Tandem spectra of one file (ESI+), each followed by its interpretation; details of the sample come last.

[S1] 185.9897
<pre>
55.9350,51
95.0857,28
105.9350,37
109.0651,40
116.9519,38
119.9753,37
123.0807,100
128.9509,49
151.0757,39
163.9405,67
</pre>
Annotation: Likely inorganic or metal-containing ion. Retention 122 s.

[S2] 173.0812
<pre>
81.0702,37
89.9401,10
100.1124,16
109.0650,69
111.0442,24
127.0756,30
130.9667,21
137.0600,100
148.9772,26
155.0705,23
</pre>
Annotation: C8H13O4+; most likely C8H12O4 as [M+H]+. No structure assigned. Retention 162 s.
Peak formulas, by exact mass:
- 81.0702 = C6H9+ (C2H4O4 lost)
- 109.0650 = C7H9O+ (CH2O2 + H2O lost)
- 111.0442 = C6H7O2+ (C2H6O2 lost)
- 127.0756 = C7H11O2+ (CH2O2 lost)
- 137.0600 = C8H9O2+ (2 H2O lost)
- 155.0705 = C8H11O3+ (H2O lost)

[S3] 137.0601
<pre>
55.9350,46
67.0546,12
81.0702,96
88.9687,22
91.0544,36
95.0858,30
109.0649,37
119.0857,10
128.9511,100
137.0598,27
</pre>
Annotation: The ion is C8H9O2+. Retention 163 s.

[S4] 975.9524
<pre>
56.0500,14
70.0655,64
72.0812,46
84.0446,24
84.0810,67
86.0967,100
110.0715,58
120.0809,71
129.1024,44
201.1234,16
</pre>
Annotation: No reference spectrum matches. No formula scored well. Fragments with one fitting formula: 129.1024 C6H13N2O+, 120.0809 C8H10N+, 110.0715 C5H8N3+, 86.0967 C5H12N+, 84.0810 C5H10N+, 84.0446 C4H6NO+, 72.0812 C4H10N+, 70.0655 C4H8N+, 56.0500 C3H6N+. Retention 229 s.

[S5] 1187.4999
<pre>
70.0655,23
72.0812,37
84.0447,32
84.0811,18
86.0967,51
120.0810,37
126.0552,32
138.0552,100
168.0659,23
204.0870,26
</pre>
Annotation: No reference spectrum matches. No formula scored well. Fragments with one fitting formula: 168.0659 C8H10NO3+, 138.0552 C7H8NO2+, 126.0552 C6H8NO2+, 120.0810 C8H10N+, 86.0967 C5H12N+, 84.0811 C5H10N+, 84.0447 C4H6NO+, 72.0812 C4H10N+, 70.0655 C4H8N+. Retention 244 s.

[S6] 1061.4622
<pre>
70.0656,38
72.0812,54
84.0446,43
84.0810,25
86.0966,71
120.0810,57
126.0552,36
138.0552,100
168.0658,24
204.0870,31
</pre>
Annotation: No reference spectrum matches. No formula scored well. Fragments with one fitting formula: 168.0658 C8H10NO3+, 138.0552 C7H8NO2+, 126.0552 C6H8NO2+, 120.0810 C8H10N+, 86.0966 C5H12N+, 84.0810 C5H10N+, 84.0446 C4H6NO+, 72.0812 C4H10N+, 70.0656 C4H8N+. Retention 246 s.

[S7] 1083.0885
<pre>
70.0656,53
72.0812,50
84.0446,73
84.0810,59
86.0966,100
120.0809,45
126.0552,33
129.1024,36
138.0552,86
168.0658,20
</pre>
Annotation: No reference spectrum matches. No formula scored well. Fragments with one fitting formula: 168.0658 C8H10NO3+, 138.0552 C7H8NO2+, 129.1024 C6H13N2O+, 126.0552 C6H8NO2+, 120.0809 C8H10N+, 86.0966 C5H12N+, 84.0810 C5H10N+, 84.0446 C4H6NO+, 72.0812 C4H10N+, 70.0656 C4H8N+. Retention 248 s.

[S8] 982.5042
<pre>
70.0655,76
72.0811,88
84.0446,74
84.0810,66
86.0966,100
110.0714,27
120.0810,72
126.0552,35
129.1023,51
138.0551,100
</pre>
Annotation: Best ion formula, uncertain: C51H68N9O11+. Retention 250 s.
Peak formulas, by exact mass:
- 70.0655 = C4H8N+
- 72.0811 = C4H10N+
- 84.0446 = C4H6NO+
- 84.0810 = C5H10N+
- 86.0966 = C5H12N+
- 110.0714 = C5H8N3+
- 120.0810 = C8H10N+
- 126.0552 = C6H8NO2+
- 129.1023 = C6H13N2O+
- 138.0551 = C7H8NO2+

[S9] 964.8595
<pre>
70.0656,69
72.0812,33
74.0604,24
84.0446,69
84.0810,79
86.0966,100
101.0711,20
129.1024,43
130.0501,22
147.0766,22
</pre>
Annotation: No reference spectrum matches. No formula scored well. Fragments with one fitting formula: 147.0766 C5H11N2O3+, 130.0501 C5H8NO3+, 129.1024 C6H13N2O+, 101.0711 C4H9N2O+, 86.0966 C5H12N+, 84.0810 C5H10N+, 84.0446 C4H6NO+, 74.0604 C3H8NO+, 72.0812 C4H10N+, 70.0656 C4H8N+. Retention 251 s.

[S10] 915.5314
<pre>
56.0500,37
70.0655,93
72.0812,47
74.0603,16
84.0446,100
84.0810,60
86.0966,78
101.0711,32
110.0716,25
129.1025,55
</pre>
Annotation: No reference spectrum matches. No formula scored well. Fragments with one fitting formula: 129.1025 C6H13N2O+, 110.0716 C5H8N3+, 101.0711 C4H9N2O+, 86.0966 C5H12N+, 84.0810 C5H10N+, 84.0446 C4H6NO+, 74.0603 C3H8NO+, 72.0812 C4H10N+, 70.0655 C4H8N+, 56.0500 C3H6N+. Retention 263 s.

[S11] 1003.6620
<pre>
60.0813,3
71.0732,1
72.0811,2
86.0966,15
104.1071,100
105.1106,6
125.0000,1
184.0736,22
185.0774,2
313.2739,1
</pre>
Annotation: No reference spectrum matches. No formula scored well. Fragments with one fitting formula: 104.1071 C5H14NO+, 86.0966 C5H12N+. Retention 306 s.

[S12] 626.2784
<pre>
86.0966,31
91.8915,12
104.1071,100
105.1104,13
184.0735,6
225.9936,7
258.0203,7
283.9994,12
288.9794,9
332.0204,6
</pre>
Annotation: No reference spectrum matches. No formula scored well. Fragments with one fitting formula: 104.1071 C5H14NO+, 86.0966 C5H12N+. Retention 313 s.

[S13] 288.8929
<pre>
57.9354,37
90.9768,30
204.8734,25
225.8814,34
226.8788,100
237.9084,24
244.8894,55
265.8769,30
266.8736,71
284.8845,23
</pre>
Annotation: Likely inorganic or metal-containing ion. Retention 495 s.

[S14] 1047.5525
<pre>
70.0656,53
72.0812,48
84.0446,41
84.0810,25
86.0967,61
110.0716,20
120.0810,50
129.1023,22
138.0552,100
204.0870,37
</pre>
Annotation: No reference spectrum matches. No formula scored well. Fragments with one fitting formula: 138.0552 C7H8NO2+, 129.1023 C6H13N2O+, 120.0810 C8H10N+, 110.0716 C5H8N3+, 86.0967 C5H12N+, 84.0810 C5H10N+, 84.0446 C4H6NO+, 72.0812 C4H10N+, 70.0656 C4H8N+. Retention 500 s.

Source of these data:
Species: Mus musculus
MS platform: Q Exactive
Method: C18 positive mode DDA Q Exactive
Material: serum
Data set: Maternal Infant Mouse Antibiotics
MassIVE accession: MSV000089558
